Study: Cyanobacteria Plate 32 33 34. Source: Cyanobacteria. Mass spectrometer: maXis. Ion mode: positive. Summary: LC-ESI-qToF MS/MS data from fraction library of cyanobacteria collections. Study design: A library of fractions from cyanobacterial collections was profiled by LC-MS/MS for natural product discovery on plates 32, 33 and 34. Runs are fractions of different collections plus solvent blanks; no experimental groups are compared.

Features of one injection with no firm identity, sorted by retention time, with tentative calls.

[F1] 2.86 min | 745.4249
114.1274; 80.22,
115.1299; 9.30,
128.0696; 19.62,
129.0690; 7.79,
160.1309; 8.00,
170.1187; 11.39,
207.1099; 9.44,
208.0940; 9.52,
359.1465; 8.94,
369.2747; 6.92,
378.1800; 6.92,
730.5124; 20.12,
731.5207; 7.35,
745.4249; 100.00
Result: By mass alone: 114.1274 C7H16N+.

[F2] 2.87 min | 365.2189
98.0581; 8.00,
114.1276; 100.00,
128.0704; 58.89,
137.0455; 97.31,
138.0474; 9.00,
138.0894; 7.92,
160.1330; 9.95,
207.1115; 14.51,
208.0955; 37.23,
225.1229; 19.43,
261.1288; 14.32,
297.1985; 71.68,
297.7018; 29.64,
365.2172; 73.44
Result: By mass alone: 114.1276 C7H16N+.

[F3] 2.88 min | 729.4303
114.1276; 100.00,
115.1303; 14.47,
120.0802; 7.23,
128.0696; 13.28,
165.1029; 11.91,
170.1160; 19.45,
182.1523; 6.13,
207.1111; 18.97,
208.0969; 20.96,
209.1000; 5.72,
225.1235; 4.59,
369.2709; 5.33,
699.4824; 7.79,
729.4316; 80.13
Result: By mass alone: 120.0802 C8H10N+, 114.1276 C7H16N+.

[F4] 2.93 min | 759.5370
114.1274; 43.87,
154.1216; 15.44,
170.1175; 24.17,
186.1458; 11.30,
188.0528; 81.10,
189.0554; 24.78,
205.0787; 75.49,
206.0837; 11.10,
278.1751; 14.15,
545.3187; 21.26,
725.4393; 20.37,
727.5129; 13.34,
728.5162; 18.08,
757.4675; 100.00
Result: Losses from the precursor: CH4O to 727.5129. By mass alone: 114.1274 C7H16N+.

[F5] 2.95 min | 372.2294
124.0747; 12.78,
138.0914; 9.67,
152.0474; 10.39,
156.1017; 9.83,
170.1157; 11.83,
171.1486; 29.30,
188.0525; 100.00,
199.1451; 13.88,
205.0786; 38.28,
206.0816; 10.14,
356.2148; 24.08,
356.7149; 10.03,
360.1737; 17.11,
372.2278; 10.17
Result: Unknown.

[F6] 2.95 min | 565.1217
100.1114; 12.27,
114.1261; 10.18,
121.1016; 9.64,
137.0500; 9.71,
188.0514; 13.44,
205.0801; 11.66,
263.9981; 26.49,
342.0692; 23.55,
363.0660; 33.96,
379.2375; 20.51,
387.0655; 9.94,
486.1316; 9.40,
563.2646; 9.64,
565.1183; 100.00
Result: By mass alone: 121.1016 C9H13+, 100.1114 C6H14N+.

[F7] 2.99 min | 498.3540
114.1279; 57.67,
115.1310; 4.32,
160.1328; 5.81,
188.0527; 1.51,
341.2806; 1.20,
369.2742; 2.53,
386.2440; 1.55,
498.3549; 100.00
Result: Formula candidates: C26H48N3O6+ 0.25. By mass alone: 114.1279 C7H16N+.

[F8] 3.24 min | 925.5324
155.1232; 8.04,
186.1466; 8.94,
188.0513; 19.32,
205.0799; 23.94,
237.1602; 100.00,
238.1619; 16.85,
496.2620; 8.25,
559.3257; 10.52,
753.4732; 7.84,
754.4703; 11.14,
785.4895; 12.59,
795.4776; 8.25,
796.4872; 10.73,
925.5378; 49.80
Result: Losses from the precursor: C5H7NO3 to 796.4872.

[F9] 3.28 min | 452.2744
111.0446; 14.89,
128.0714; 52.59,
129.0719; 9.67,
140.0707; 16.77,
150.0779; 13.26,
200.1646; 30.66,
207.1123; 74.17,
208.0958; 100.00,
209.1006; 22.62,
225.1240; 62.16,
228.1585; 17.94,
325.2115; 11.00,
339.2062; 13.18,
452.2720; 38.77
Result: By mass alone: 128.0714 C6H10NO2+, 111.0446 C6H7O2+.

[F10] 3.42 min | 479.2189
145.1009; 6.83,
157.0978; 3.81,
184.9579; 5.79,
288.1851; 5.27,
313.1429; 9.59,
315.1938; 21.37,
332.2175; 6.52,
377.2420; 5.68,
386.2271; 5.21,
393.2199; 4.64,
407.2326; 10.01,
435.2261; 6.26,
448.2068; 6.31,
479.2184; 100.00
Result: Losses from the precursor: CO2 to 435.2261, C3H2O3 to 393.2199. By mass alone: 145.1009 C11H13+.

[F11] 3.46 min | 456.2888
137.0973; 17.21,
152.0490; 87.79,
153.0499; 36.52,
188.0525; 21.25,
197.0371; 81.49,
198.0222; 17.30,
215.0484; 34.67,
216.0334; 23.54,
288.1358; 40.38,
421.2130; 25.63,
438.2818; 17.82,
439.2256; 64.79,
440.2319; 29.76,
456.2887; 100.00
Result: Not annotated.

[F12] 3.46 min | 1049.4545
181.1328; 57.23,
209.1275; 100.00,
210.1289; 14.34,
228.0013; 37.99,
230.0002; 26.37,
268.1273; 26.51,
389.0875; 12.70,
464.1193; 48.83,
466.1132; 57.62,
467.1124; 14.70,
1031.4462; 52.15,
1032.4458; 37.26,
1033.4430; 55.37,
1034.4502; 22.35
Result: Losses from the precursor: H2O to 1031.4462.

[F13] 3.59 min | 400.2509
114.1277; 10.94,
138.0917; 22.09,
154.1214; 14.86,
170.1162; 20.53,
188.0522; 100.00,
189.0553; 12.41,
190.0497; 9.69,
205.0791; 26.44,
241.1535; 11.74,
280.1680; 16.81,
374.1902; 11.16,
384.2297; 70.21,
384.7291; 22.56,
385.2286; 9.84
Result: By mass alone: 138.0917 C8H12NO+, 114.1277 C7H16N+.

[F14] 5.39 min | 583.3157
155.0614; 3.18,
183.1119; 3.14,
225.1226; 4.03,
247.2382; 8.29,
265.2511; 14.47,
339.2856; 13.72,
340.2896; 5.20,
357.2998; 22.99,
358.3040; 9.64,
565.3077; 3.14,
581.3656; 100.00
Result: Composition C27H51O11S+; not identified further. A better scan would help confirm this. Some main peaks are unassigned, so the spectrum may be mixed.

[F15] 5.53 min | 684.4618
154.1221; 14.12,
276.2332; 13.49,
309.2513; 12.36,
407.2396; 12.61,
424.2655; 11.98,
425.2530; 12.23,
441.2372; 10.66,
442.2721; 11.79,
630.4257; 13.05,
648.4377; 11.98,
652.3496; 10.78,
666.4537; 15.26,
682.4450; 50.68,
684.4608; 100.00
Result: Losses from the precursor: 2 H2O to 648.4377.

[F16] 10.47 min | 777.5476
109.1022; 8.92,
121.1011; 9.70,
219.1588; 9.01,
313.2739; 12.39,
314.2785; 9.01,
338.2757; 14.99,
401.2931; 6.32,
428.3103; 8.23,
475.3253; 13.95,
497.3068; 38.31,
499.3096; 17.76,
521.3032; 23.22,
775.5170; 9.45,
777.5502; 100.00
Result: By mass alone: 121.1011 C9H13+, 109.1022 C8H13+.
